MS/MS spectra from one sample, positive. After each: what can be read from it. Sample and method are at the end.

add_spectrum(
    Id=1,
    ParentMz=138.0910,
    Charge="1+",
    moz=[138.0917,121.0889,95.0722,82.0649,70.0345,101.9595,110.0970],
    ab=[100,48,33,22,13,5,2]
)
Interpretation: Formula candidates: C8H12NO+ 0.76. The first would be C8H11NO as [M+H]+. Assuming C8H12NO+: main product ions: 110.0970 C7H12N+, 82.0649 C5H8N+. Retention time: 4488 s.

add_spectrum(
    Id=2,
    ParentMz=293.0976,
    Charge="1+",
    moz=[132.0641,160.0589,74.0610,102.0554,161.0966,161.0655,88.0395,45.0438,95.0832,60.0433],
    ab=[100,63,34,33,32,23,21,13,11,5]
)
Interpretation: Tentative composition C10H17N2O8+. This spectrum alone may not be enough to confirm it. Retention time: 4497 s.

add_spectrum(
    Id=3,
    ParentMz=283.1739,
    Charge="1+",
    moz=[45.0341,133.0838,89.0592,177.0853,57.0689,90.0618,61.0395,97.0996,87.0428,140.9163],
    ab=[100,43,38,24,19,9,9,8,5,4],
    ann=["C2H5O+","","C4H9O2+ (loss of C8H18O5)","","C4H9+","","","","C4H7O2+ (loss of C8H20O5)",""]
)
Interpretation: Tentatively Hexaethylene glycol, OCCOCCOCCOCCOCCOCCO (C12H26O7, [M+H]+). This spectrum alone may not be enough to confirm it. Retention time: 4503 s.
Candidates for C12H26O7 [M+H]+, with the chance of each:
56% Hexaethylene glycol, OCCOCCOCCOCCOCCOCCO
44% none of these

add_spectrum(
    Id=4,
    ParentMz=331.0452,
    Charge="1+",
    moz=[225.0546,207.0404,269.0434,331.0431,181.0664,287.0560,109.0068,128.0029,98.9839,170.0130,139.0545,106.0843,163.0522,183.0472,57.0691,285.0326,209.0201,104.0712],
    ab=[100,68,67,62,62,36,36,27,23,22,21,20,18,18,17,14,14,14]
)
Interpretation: Probably not a sample metabolite as such: calcium adduct ion, CaC10H15N2O8+. Retention time: 4504 s.

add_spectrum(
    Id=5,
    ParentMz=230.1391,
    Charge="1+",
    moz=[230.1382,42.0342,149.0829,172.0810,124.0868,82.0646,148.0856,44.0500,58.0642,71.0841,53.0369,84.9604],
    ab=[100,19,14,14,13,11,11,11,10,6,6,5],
    ann=["precursor","C2H4N+ (loss of C10H12N4)","C7H9N4+ (loss of C5H7N)","","C6H10N3+ (loss of C6H6N2)","C5H8N+ (loss of C7H8N4)","C8H10N3+ (loss of C4H6N2)","C2H6N+ (loss of C10H10N4)","C3H8N+ (loss of C9H8N4)","","",""]
)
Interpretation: Tentative composition C12H16N5+. Retention time: 4505 s.

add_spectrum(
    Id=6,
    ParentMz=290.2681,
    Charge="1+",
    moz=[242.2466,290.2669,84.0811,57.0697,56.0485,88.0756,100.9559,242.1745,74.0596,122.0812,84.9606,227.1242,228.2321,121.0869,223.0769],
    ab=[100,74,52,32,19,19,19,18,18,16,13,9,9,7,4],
    ann=["C15H32NO+ (loss of CH4O2)","precursor","C5H10N+","C4H9+","C3H6N+","C4H10NO+","","","C3H8NO+","C4H12NO3+ (loss of C12H24)","","","C14H30NO+ (loss of C2H6O2)","C5H13O3+ (loss of C11H23N)",""]
)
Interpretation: C16H36NO3+; most likely C16H35NO3 as [M+H]+. No structure assigned. Retention time: 4509 s.

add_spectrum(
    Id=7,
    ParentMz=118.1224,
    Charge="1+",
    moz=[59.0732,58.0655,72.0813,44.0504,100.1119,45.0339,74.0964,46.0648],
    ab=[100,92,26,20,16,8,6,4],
    ann=["","C3H8N+ (loss of C3H8O)","C4H10N+ (loss of C2H6O)","C2H6N+ (loss of C4H10O)","C6H14N+ (loss of H2O)","C2H5O+ (loss of C4H11N)","C4H12N+ (loss of C2H4O)","C2H8N+ (loss of C4H8O)"]
)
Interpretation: Likely N,N-Diethylethanolamine, CCN(CC)CCO (C6H15NO, [M+H]+). Retention time: 4510 s.
Candidates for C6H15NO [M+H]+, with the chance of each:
80% N,N-Diethylethanolamine, CCN(CC)CCO
20% none of these

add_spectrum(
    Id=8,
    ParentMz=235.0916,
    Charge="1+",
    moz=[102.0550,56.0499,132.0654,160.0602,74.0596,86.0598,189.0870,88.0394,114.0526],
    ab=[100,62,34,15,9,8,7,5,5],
    ann=["C4H8NO2+ (loss of C4H7NO4)","C3H6N+ (loss of C5H9NO6)","C5H10NO3+ (loss of C3H5NO3)","C6H10NO4+ (loss of C2H5NO2)","C3H8NO+ (loss of C5H7NO5)","C4H8NO+ (loss of C4H7NO5)","C7H13N2O4+ (loss of CH2O2)","C3H6NO2+ (loss of C5H9NO4)",""]
)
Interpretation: Tentatively Ethylenediaminetriacetic acid, O=C(O)CNCCN(CC(=O)O)CC(=O)O (C8H14N2O6, [M+H]+). Retention time: 4526 s.
Candidates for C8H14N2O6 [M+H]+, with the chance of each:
70% Ethylenediaminetriacetic acid, O=C(O)CNCCN(CC(=O)O)CC(=O)O
30% none of these

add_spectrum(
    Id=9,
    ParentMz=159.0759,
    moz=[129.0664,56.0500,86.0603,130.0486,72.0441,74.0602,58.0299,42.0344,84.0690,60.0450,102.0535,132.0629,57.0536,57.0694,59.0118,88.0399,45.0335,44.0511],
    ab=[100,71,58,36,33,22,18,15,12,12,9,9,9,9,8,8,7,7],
    ann=["C5H9N2O2+ (loss of CH2O)","C3H6N+ (loss of C3H5NO3)","C4H8NO+ (loss of C2H3NO2)","C5H8NO3+ (loss of CH3N)","C3H6NO+ (loss of C3H5NO2)","C3H8NO+ (loss of C3H3NO2)","C2H4NO+ (loss of C4H7NO2)","C2H4N+ (loss of C4H7NO3)","","C2H6NO+ (loss of C4H5NO2)","","","","C4H9+ (loss of C2H2N2O3)","C2H3O2+ (loss of C4H8N2O)","C3H6NO2+ (loss of C3H5NO)","C2H5O+ (loss of C4H6N2O2)",""]
)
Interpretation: C6H11N2O3+; most likely C6H10N2O3 as [M+H]+. No structure assigned. Retention time: 4537 s.

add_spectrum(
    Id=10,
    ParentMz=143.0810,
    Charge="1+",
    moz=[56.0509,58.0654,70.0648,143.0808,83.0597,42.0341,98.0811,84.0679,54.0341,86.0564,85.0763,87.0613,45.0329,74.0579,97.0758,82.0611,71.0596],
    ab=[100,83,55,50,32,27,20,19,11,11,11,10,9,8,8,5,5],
    ann=["","C3H8N+ (loss of C3H3NO2)","C4H8N+ (loss of C2H3NO2)","precursor","C4H7N2+ (loss of C2H4O2)","C2H4N+ (loss of C4H7NO2)","","","C3H4N+ (loss of C3H7NO2)","","C4H9N2+ (loss of C2H2O2)","","C2H5O+ (loss of C4H6N2O)","","C5H9N2+ (loss of CH2O2)","","C3H7N2+ (loss of C3H4O2)"]
)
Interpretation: C6H11N2O2+; most likely C6H10N2O2 as [M+H]+. No structure assigned. Retention time: 4539 s.

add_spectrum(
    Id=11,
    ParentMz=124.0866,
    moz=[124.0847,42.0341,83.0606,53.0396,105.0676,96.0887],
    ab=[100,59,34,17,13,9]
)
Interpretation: Formula candidates: C6H10N3+ 0.77. Assuming C6H10N3+: assigned ions: 83.0606 C4H7N2+, 53.0396 C4H5+, 42.0341 C2H4N+. Retention time: 4541 s.

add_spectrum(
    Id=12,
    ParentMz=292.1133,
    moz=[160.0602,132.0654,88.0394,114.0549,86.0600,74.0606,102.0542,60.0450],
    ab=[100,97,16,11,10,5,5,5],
    ann=["C6H10NO4+ (loss of C4H8N2O3)","C5H10NO3+ (loss of C5H8N2O4)","C3H6NO2+","C5H8NO2+ (loss of C5H10N2O5)","C4H8NO+","C3H8NO+","C4H8NO2+ (loss of C6H10N2O5)","C2H6NO+"]
)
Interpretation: [M+H]+ of C10H17N3O7; a weak lead is NC(=O)CN(CCN(CC(=O)O)CC(=O)O)CC(=O)O or something close to it. Retention time: 4543 s.
Candidates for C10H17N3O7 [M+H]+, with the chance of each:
40% NC(=O)CN(CCN(CC(=O)O)CC(=O)O)CC(=O)O
60% none of these

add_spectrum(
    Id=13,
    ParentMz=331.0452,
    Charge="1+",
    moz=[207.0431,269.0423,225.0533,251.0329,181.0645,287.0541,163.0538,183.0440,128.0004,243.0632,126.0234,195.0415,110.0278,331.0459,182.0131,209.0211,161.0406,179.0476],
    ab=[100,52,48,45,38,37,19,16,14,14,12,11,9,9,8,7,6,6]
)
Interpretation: Probably not a sample metabolite as such: calcium adduct ion, CaC10H15N2O8+. Retention time: 4544 s.

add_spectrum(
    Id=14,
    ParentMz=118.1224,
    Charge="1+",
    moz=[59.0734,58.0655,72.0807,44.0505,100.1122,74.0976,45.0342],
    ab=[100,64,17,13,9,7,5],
    ann=["","C3H8N+ (loss of C3H8O)","C4H10N+ (loss of C2H6O)","C2H6N+ (loss of C4H10O)","C6H14N+ (loss of H2O)","C4H12N+ (loss of C2H4O)","C2H5O+ (loss of C4H11N)"]
)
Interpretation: Likely N,N-Diethylethanolamine, CCN(CC)CCO (C6H15NO, [M+H]+). Retention time: 4545 s.
Candidates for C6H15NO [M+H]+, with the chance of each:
85% N,N-Diethylethanolamine, CCN(CC)CCO
15% none of these

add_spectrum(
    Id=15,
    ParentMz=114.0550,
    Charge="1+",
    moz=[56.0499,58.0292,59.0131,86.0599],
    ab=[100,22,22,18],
    ann=["C3H6N+ (loss of C2H2O2)","C2H4NO+ (loss of C3H4O)","C2H3O2+ (loss of C3H5N)","C4H8NO+ (loss of CO)"]
)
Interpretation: C5H8NO2+; most likely C5H7NO2 as [M+H]+. No structure assigned. Retention time: 4555 s.
Candidates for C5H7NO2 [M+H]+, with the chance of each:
9% N-Methylsuccinimide, CN1C(=O)CCC1=O
3% 2-ethylidene-1,3-oxazolidin-4-one, CC=C1NC(=O)CO1
88% none of these

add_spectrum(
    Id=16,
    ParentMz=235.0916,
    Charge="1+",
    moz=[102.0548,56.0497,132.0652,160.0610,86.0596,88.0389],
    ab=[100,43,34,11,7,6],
    ann=["C4H8NO2+ (loss of C4H7NO4)","C3H6N+ (loss of C5H9NO6)","C5H10NO3+ (loss of C3H5NO3)","C6H10NO4+ (loss of C2H5NO2)","C4H8NO+ (loss of C4H7NO5)","C3H6NO2+ (loss of C5H9NO4)"]
)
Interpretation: Tentatively Ethylenediaminetriacetic acid, O=C(O)CNCCN(CC(=O)O)CC(=O)O (C8H14N2O6, [M+H]+). Retention time: 4560 s.
Candidates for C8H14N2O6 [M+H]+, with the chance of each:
70% Ethylenediaminetriacetic acid, O=C(O)CNCCN(CC(=O)O)CC(=O)O
30% none of these

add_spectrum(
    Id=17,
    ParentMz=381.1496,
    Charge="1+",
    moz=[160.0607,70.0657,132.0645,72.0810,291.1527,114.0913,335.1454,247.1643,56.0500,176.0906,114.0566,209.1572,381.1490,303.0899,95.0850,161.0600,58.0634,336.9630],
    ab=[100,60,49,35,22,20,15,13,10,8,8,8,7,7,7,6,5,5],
    ann=["C6H10NO4+","C4H8N+","C5H10NO3+","C4H10N+","C12H23N2O6+ (loss of C2H2O4)","C6H12NO+","C13H23N2O8+ (loss of CH2O2)","C11H23N2O4+ (loss of C3H2O6)","C3H6N+","C7H14NO4+","","","precursor","","C7H11+","C10H9O2+","",""]
)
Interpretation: Tentatively EGTA, O=C(O)CN(CCOCCOCCN(CC(=O)O)CC(=O)O)CC(=O)O (C14H24N2O10, [M+H]+). Class: Carboxylic acids and derivatives. Retention time: 4566 s.
Candidates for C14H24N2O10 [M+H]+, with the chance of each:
62% EGTA, O=C(O)CN(CCOCCOCCN(CC(=O)O)CC(=O)O)CC(=O)O
6% O=COCN(CCOCCOCCN(CC(=O)O)CC(=O)O)COC=O
4% CCN(CC(=O)O)C(OCCOC(C(=O)O)N(CC)CC(=O)O)C(=O)O
4% CC(OCCN(CC(=O)O)CC(=O)O)OCCN(CC(=O)O)CC(=O)O
3% C=C(OO)N(CCOCCOCCN(CC(=O)O)CC(=O)O)C(=C)OO
21% none of these

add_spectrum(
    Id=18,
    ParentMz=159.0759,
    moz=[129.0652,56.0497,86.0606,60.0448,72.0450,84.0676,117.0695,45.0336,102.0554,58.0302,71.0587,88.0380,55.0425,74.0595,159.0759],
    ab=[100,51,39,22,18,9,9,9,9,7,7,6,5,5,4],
    ann=["C5H9N2O2+ (loss of CH2O)","C3H6N+ (loss of C3H5NO3)","C4H8NO+ (loss of C2H3NO2)","C2H6NO+ (loss of C4H5NO2)","C3H6NO+ (loss of C3H5NO2)","","","C2H5O+ (loss of C4H6N2O2)","C4H8NO2+ (loss of C2H3NO)","","","C3H6NO2+ (loss of C3H5NO)","","C3H8NO+ (loss of C3H3NO2)","precursor"]
)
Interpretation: C6H11N2O3+; most likely C6H10N2O3 as [M+H]+. No structure assigned. Retention time: 4572 s.

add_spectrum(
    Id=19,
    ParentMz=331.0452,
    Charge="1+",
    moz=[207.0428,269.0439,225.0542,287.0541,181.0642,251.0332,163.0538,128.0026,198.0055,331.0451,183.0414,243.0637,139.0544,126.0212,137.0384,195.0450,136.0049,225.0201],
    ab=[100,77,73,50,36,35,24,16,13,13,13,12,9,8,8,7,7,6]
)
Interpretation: Probably not a sample metabolite as such: calcium adduct ion, CaC10H15N2O8+. This scan alone may not settle the call. Retention time: 4577 s.

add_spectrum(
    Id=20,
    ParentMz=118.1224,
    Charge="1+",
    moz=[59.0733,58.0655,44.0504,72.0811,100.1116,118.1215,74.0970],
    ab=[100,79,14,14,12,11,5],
    ann=["","C3H8N+ (loss of C3H8O)","C2H6N+ (loss of C4H10O)","C4H10N+ (loss of C2H6O)","C6H14N+ (loss of H2O)","precursor","C4H12N+ (loss of C2H4O)"]
)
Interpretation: Likely N,N-Diethylethanolamine, CCN(CC)CCO (C6H15NO, [M+H]+). Class: Organonitrogen compounds. Retention time: 4581 s.
Candidates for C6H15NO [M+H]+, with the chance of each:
80% N,N-Diethylethanolamine, CCN(CC)CCO
20% none of these

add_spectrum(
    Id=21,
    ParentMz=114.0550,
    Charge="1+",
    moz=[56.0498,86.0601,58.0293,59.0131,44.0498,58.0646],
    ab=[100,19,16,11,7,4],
    ann=["C3H6N+ (loss of C2H2O2)","C4H8NO+ (loss of CO)","C2H4NO+ (loss of C3H4O)","C2H3O2+ (loss of C3H5N)","C2H6N+ (loss of C3H2O2)","C3H8N+ (loss of C2O2)"]
)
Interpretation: C5H8NO2+; most likely C5H7NO2 as [M+H]+. No structure assigned. Retention time: 4593 s.
Candidates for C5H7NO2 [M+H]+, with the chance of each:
18% N-Methylsuccinimide, CN1C(=O)CCC1=O
3% 2-ethylidene-1,3-oxazolidin-4-one, CC=C1NC(=O)CO1
79% none of these

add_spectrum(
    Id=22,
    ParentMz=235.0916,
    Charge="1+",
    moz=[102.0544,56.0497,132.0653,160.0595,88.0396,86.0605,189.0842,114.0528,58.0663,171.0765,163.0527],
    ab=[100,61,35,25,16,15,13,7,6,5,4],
    ann=["C4H8NO2+ (loss of C4H7NO4)","C3H6N+ (loss of C5H9NO6)","C5H10NO3+ (loss of C3H5NO3)","C6H10NO4+ (loss of C2H5NO2)","C3H6NO2+ (loss of C5H9NO4)","C4H8NO+ (loss of C4H7NO5)","","","C3H8N+ (loss of C5H7NO6)","C7H11N2O3+ (loss of CH2O2 + H2O)",""]
)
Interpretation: Likely Ethylenediaminetriacetic acid, O=C(O)CNCCN(CC(=O)O)CC(=O)O (C8H14N2O6, [M+H]+). Retention time: 4597 s.
Candidates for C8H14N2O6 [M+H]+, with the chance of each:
70% Ethylenediaminetriacetic acid, O=C(O)CNCCN(CC(=O)O)CC(=O)O
30% none of these

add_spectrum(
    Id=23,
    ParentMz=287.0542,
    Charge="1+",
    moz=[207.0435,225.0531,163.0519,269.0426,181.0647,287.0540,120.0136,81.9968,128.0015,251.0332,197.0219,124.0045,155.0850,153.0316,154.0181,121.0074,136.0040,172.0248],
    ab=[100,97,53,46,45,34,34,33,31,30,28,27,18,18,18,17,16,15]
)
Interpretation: Precursor loses H2O to 269.0426, 2 H2O to 251.0332. Retention time: 4601 s.

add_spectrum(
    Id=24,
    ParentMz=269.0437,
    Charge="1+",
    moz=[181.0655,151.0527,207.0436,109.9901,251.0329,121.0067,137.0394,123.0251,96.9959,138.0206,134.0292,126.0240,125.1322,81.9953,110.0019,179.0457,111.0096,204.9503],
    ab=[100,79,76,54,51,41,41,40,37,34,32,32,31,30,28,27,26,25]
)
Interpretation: Tentative composition C15H9O5+. This scan alone may not settle the call. Some main peaks are unassigned, so the spectrum may be mixed. Retention time: 4607 s.

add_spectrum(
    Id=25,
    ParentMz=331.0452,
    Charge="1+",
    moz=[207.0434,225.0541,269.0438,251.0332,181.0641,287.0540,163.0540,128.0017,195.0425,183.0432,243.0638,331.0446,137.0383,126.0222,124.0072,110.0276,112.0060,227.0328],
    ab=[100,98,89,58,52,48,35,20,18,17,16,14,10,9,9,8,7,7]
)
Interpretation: Probably not a sample metabolite as such: calcium adduct ion, CaC10H15N2O8+. Retention time: 4610 s.

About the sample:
Source: Homo sapiens
MS platform: 6545 Q-TOF LC/MS
Title: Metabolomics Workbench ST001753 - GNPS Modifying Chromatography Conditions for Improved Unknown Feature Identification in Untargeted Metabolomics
